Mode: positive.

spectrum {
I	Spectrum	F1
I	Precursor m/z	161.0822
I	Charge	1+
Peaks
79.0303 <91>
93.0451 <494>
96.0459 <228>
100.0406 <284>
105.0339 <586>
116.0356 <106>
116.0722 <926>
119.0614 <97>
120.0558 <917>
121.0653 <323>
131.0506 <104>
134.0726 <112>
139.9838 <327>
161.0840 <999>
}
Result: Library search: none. Formula: undetermined. Losses from the precursor: HCN to 134.0726. Fragments with one fitting formula: 121.0653 C8H9O+, 93.0451 C5H5N2+. tR 0.1 min.

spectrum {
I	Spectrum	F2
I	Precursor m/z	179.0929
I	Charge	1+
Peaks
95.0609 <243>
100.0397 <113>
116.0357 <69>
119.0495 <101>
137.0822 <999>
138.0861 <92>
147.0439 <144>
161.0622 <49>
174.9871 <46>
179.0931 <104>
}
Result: Ion formula probably C8H11N4O+. tR 0.1 min.
Peak formulas, by exact mass: 95.0609 C5H7N2+ (loss of C3H4N2O); 137.0822 C6H9N4+ (loss of C2H2O); 147.0439 C7H5N3O+•; 179.0931 precursor

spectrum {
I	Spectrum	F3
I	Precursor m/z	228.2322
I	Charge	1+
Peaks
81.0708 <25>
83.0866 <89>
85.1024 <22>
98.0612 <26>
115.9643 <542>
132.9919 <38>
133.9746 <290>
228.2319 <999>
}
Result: Composition C14H30NO+; not identified further. This scan alone may not settle the call. tR 0.1 min.

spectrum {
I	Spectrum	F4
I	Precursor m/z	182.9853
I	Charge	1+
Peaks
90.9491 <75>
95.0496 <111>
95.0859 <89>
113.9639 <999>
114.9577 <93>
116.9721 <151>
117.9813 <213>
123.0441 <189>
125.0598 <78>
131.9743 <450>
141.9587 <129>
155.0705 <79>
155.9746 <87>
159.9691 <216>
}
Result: Reads as iron adduct ion (FeC5H7N2O2+). tR 0.1 min.

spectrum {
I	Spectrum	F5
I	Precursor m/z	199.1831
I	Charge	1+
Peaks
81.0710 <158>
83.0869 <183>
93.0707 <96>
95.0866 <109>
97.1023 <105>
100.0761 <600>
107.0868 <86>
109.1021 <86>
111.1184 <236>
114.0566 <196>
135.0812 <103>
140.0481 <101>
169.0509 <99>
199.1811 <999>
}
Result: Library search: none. Formula: undetermined. Fragments with one fitting formula: 109.1021 C8H13+, 81.0710 C6H9+. tR 0.1 min.

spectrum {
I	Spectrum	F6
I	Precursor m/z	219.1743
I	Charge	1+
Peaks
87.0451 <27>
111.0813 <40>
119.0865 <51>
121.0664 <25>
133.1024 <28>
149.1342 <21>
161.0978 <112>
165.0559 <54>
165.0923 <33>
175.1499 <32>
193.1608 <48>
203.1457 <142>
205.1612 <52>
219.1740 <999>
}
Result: Ion formula probably C15H23O+. tR 0.1 min.

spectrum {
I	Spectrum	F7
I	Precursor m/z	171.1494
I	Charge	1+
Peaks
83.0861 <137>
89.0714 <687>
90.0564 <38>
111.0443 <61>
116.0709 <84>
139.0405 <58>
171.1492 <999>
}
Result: C9H19N2O+; most likely C9H18N2O as [M+H]+. No structure assigned. tR 0.1 min.
Peak formulas, by exact mass: 83.0861 C6H11+ (loss of C3H8N2O); 89.0714 C3H9N2O+ (loss of C6H10); 171.1492 precursor
Possible structures for C9H18N2O [M+H]+ (probability): 3-Cyclohexyl-1,1-dimethylurea, CN(C)C(=O)NC1CCCCC1 (0.25); 1-Cyclohexyl-3-ethylurea, CCNC(=O)NC1CCCCC1 (0.05); something else (0.70)

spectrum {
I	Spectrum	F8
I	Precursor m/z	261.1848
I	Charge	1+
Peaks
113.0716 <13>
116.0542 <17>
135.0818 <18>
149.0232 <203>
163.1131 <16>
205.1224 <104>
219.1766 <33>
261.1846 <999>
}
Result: Ion formula probably C17H25O2+. This scan alone may not settle the call. tR 0.1 min.

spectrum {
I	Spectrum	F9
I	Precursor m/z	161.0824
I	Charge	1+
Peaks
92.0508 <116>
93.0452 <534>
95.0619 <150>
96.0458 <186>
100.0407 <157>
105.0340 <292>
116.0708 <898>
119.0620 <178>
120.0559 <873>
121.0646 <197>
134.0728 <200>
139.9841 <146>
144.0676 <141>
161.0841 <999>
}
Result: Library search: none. Formula: undetermined. Losses from the precursor: HCN to 134.0728. Fragments with one fitting formula: 93.0452 C5H5N2+. tR 0.1 min.

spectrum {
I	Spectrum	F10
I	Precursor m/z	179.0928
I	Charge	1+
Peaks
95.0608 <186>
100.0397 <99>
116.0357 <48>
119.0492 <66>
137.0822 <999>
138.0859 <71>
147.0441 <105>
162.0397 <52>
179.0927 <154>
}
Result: Ion formula probably C8H11N4O+. tR 0.2 min.
Peak formulas, by exact mass: 95.0608 C5H7N2+ (loss of C3H4N2O); 137.0822 C6H9N4+ (loss of C2H2O); 179.0927 precursor

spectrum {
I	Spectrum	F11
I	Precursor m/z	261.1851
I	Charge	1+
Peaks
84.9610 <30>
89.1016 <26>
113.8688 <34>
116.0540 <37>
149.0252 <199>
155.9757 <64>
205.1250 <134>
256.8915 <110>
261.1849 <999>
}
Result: Ion formula probably C17H25O2+. This scan alone may not settle the call. tR 0.2 min.

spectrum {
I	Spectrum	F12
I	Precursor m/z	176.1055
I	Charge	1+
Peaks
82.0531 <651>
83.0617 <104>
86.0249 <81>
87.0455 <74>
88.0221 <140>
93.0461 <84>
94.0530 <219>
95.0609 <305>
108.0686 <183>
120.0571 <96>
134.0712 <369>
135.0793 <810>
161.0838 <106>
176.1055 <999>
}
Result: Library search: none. Formula: undetermined. Fragments with one fitting formula: 134.0712 C7H8N3+. tR 0.2 min.

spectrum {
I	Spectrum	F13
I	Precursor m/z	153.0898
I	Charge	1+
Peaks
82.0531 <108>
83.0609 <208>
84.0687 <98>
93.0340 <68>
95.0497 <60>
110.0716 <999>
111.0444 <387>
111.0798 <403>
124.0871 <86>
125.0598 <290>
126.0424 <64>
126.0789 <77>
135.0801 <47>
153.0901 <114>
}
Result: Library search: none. Formula: undetermined. Losses from the precursor: C2H4 to 125.0598, C2H2O to 111.0798. Fragments with one fitting formula: 111.0444 C6H7O2+, 95.0497 C6H7O+, 93.0340 C6H5O+, 83.0609 C4H7N2+. tR 0.3 min.

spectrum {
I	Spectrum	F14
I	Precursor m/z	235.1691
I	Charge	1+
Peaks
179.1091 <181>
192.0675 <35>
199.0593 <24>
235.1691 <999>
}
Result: Ion formula probably C15H23O2+. tR 0.3 min.

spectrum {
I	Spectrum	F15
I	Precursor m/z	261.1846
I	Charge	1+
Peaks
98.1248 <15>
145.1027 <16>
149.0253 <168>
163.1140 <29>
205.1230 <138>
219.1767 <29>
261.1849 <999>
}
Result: Ion formula probably C17H25O2+. This scan alone may not settle the call. tR 0.3 min.

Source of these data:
Listed for the study as a whole: Homo sapiens, environmental samples
Instrument: Orbitrap (Q-Exactive)
Preparation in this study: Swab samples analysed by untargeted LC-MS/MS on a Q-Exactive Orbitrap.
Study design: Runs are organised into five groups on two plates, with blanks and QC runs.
Material: swab
